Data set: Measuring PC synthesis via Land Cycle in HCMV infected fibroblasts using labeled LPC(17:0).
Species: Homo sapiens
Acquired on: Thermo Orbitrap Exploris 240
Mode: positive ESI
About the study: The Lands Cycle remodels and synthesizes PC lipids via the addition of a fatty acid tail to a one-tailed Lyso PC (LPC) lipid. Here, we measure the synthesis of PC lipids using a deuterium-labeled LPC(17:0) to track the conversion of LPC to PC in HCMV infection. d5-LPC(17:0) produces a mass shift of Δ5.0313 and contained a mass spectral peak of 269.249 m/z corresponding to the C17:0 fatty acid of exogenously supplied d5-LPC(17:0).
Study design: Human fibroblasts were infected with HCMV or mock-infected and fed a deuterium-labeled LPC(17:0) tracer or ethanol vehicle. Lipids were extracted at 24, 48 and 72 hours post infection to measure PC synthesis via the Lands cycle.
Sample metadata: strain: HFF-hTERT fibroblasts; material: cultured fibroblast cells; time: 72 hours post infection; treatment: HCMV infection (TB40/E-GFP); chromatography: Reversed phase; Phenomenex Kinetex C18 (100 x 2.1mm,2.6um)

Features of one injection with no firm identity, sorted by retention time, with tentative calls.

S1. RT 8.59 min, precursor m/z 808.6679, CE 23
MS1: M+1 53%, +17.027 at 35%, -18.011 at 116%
MZ 808.659 INT 13.1 "precursor"
MZ 773.629 INT 50.0 "C48H85O7+"
MZ 749.503 INT 4.5
MZ 625.517 INT 4.5
MZ 603.535 INT 44.2 "C39H71O4+"
MZ 511.400 INT 9.8 "C30H55O6+"
MZ 509.383 INT 100.0 "C30H53O6+"
MZ 507.367 INT 14.4 "C30H51O6+"
MZ 491.373 INT 17.7 "C30H51O5+"
MZ 489.357 INT 3.9
MZ 419.352 INT 18.4 "C27H47O3+"
MZ 417.337 INT 4.7 "C27H45O3+"
MZ 391.322 INT 3.8
MZ 390.278 INT 4.0
MZ 265.253 INT 2.9
MZ 227.128 INT 44.2 "C12H19O4+"
MZ 192.138 INT 6.2 "C12H18NO+"
MZ 184.073 INT 6.7
Assignment: Tentative composition C48H90NO8+.

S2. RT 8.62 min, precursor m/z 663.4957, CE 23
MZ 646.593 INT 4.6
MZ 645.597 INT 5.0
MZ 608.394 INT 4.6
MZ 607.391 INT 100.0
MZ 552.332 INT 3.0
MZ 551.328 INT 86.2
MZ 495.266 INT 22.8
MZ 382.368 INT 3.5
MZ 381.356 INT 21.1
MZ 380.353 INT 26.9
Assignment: Composition C38H72KO6+; not identified further. Another ion of the same compound would help confirm this. Some main peaks are unassigned, so the spectrum may be mixed. The spectrum may be mixed.

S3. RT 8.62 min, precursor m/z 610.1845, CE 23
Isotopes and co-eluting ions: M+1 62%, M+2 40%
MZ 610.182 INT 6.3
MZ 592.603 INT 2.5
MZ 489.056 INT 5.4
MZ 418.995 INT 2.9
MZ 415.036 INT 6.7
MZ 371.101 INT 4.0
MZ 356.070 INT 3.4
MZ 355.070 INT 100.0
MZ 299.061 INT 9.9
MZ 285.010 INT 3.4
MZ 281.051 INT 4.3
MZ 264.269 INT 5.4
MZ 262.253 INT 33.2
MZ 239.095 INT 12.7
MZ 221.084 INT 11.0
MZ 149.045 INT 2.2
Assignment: Likely siloxane background ion. Estimated probability 0.95.

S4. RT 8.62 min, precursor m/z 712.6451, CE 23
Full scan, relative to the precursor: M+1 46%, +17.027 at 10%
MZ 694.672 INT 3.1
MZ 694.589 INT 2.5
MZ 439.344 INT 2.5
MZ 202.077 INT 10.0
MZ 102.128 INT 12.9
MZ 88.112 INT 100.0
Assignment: Tentative composition C43H86NO6+. Likely class: Glycerolipids. Estimated probability 0.87.

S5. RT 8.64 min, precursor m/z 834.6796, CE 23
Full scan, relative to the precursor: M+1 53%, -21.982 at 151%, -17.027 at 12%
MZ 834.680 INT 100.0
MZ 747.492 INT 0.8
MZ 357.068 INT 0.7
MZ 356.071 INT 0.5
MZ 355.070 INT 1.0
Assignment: Tentative composition C48H93NNaO8+. This scan alone may not settle the call.

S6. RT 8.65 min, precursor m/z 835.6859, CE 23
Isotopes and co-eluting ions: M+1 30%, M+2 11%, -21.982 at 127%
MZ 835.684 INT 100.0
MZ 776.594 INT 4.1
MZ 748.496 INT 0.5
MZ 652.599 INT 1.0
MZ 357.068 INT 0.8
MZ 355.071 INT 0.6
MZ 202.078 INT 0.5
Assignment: Tentative composition C48H93NNaO8+. The selected precursor is its M+1 isotope peak.

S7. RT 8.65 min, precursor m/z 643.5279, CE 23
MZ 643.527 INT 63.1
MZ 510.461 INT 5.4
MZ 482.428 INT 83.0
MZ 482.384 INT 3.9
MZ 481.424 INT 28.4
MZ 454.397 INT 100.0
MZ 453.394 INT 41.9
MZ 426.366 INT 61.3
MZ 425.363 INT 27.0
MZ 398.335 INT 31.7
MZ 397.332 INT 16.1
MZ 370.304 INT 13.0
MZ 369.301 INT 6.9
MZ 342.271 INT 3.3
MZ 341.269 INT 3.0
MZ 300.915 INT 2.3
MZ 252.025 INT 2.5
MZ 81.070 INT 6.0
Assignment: Composition C39H72NaO5+; not identified further. Another ion of the same compound would help confirm this. The spectrum may be mixed.

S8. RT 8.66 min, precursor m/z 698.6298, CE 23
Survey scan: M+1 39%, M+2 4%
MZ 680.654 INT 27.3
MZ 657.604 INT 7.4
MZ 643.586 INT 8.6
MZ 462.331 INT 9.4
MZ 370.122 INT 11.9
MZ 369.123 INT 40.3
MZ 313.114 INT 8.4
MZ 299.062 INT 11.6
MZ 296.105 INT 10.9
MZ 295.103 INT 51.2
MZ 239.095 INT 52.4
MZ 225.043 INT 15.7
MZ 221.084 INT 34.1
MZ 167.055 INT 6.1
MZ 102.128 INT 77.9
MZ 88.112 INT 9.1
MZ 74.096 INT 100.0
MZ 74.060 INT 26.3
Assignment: Tentative composition C42H84NO6+. This scan alone may not settle the call.

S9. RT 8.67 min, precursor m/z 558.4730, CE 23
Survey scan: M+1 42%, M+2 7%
MZ 425.363 INT 8.1 "C26H49O4+"
MZ 397.331 INT 100.0 "C24H45O4+"
MZ 369.300 INT 51.0 "C22H41O4+"
MZ 255.248 INT 5.0
MZ 252.856 INT 5.3
MZ 133.086 INT 9.2
MZ 80.106 INT 4.2
Assignment: C32H64NO6+; most likely C32H60O6 as [M+NH4]+. No structure assigned. Likely class: Glycerolipids. Estimated probability 0.99.

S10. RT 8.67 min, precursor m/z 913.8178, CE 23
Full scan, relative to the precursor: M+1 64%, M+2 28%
MZ 855.591 INT 6.2
MZ 795.689 INT 6.5
MZ 794.686 INT 100.0
MZ 788.231 INT 2.9
MZ 633.637 INT 4.5
MZ 632.633 INT 90.5 "C42H82NO2+"
MZ 616.638 INT 2.8
MZ 614.622 INT 26.6
MZ 602.623 INT 4.0
MZ 577.362 INT 3.8
MZ 492.370 INT 4.5 "C29H50NO5+"
MZ 436.980 INT 2.5
MZ 288.922 INT 2.7
MZ 282.280 INT 6.3
MZ 264.269 INT 37.7 "C18H34N+"
MZ 102.128 INT 36.6 "C6H16N+"
Assignment: Tentative composition C54H109N2O8+. Estimated probability 0.66.

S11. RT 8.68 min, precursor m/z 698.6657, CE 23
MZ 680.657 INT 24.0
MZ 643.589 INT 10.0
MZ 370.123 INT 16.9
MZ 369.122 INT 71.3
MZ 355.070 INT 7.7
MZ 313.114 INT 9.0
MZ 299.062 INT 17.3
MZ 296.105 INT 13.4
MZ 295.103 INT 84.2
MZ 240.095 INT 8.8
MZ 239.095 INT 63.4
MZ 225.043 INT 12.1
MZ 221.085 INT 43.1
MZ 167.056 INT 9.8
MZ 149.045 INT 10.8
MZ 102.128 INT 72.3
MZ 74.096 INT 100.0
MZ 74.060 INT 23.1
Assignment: Tentative composition C43H88NO5+. The spectrum may be mixed.

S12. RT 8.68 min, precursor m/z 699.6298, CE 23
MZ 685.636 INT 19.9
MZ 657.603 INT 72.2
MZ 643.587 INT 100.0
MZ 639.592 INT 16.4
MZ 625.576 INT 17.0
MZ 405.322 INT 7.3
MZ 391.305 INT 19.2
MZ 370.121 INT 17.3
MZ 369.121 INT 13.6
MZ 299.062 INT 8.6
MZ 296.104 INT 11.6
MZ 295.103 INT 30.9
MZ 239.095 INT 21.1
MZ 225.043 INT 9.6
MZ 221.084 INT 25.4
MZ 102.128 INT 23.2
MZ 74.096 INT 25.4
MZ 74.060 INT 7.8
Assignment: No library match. No confident formula. The spectrum may be mixed.

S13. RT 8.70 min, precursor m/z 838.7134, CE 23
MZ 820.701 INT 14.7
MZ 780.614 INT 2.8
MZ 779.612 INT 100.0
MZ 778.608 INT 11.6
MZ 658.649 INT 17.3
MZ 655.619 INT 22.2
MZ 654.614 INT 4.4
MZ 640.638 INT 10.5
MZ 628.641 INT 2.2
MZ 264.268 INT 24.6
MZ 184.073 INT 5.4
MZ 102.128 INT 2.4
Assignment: Composition C50H96NO8+; not identified further. This scan alone may not settle the call. The spectrum may be mixed.

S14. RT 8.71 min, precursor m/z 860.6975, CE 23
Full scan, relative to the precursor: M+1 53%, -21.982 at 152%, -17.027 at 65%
MZ 860.694 INT 100.0 "precursor"
MZ 773.503 INT 0.6
MZ 675.628 INT 0.6 "C44H83O4+"
MZ 575.503 INT 0.8 "C37H67O4+"
Assignment: Tentatively the lipid HexCer 44:2;O2 (C50H95NO8, [M+Na]+). Another ion of the same compound would help confirm this. Estimated probability 0.58.

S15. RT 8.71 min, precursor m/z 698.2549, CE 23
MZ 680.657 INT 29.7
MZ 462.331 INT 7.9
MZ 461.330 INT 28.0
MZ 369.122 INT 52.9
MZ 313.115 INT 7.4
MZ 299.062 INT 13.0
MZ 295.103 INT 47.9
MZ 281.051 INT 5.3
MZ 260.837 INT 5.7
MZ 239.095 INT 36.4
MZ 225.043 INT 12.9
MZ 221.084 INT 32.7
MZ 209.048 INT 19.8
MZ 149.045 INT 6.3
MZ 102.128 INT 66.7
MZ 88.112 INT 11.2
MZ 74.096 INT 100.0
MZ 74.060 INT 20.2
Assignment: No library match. No confident formula. The spectrum may be mixed.

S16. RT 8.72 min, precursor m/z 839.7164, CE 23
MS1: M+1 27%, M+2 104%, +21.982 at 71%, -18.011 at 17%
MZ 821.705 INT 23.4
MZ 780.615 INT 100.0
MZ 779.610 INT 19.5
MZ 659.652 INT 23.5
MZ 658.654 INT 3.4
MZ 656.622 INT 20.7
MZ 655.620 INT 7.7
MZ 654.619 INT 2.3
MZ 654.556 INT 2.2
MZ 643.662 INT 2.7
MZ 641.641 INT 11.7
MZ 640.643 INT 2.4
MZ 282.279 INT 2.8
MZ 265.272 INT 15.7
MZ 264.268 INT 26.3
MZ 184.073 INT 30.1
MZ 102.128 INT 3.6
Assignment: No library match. No confident formula. Mass differences fit H2O to 821.705, C6H12O6 to 659.652.

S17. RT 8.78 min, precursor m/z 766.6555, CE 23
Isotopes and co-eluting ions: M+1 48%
MZ 766.658 INT 5.0 "precursor"
MZ 578.519 INT 3.2
MZ 577.519 INT 68.1 "C37H69O4+"
MZ 494.393 INT 3.4
MZ 493.389 INT 100.0 "C30H53O5+"
MZ 468.375 INT 2.2
MZ 467.373 INT 86.1 "C28H51O5+"
MZ 465.357 INT 2.1
MZ 265.253 INT 2.0
MZ 173.117 INT 2.3
MZ 155.106 INT 3.0
MZ 109.101 INT 2.6
MZ 102.128 INT 2.5
Assignment: Tentative composition C46H88NO7+.

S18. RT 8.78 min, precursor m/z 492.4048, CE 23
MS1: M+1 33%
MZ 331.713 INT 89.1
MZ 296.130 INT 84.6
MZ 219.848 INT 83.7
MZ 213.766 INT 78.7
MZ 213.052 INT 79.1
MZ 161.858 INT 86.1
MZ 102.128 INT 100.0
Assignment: Tentative composition C30H54NO4+.

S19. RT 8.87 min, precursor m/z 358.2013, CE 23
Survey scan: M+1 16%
MZ 358.202 INT 82.5 "precursor"
MZ 284.059 INT 37.9
MZ 191.106 INT 100.0 "C12H15O2+"
MZ 131.057 INT 33.3
MZ 104.122 INT 33.3
MZ 79.028 INT 40.6
Assignment: Tentative composition C21H28NO4+. Estimated probability 0.54.

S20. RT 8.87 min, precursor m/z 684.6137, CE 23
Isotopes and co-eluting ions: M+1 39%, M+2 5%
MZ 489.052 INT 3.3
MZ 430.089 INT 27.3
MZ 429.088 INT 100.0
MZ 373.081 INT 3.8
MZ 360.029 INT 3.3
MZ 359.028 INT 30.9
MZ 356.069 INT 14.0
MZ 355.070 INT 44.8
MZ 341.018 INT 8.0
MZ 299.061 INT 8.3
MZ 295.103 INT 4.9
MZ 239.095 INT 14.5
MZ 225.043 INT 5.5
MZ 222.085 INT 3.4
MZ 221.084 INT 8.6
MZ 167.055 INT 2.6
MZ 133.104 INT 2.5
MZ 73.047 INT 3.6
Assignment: Likely siloxane background ion. Estimated probability 0.95.

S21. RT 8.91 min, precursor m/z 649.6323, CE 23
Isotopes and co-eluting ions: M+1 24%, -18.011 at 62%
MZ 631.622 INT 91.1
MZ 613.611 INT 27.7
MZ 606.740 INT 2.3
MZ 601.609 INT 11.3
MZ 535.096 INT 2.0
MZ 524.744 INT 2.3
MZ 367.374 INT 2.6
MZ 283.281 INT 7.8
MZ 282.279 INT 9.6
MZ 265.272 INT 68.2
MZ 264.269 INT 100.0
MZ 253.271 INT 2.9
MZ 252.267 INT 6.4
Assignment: Composition C42H82NO3+; not identified further. The selected precursor is its M+1 isotope peak.

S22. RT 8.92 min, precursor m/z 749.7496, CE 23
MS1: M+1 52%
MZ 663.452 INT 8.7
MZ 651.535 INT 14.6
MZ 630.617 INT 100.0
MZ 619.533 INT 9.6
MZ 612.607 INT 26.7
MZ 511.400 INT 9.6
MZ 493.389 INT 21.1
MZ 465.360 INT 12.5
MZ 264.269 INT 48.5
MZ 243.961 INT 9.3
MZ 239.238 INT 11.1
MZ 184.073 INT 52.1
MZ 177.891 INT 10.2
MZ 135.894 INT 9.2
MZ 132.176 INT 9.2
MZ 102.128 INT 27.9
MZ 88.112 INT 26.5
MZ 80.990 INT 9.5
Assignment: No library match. No confident formula.

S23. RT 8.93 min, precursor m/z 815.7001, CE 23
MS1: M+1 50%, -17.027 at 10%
MZ 533.394 INT 3.5
MZ 184.073 INT 100.0 "C5H15NO4P+"
Assignment: C47H96N2O6P+; most likely C47H95N2O6P as [M+H]+. No structure assigned. Likely class: Sphingolipids. Estimated probability 0.81.

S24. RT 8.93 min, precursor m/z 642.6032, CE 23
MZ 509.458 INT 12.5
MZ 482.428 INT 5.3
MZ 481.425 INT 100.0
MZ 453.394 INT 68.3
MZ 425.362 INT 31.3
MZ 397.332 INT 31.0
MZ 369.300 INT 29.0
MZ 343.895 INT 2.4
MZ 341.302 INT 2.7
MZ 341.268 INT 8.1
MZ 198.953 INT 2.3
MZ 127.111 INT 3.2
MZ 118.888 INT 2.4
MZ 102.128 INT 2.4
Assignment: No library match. Formula candidates: C39H80NO5+ (12% of fragment height). The spectrum may be mixed.

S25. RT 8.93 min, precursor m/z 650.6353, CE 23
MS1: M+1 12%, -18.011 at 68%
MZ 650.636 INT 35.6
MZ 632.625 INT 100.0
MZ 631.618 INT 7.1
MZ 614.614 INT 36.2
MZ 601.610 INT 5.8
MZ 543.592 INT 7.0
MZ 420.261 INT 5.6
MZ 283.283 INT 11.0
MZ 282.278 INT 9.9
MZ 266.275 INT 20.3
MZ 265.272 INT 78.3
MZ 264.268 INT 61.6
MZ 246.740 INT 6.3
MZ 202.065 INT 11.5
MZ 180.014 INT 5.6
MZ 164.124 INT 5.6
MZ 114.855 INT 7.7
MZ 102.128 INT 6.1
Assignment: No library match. No confident formula. Mass differences fit H2O to 632.625, 2 H2O to 614.614.
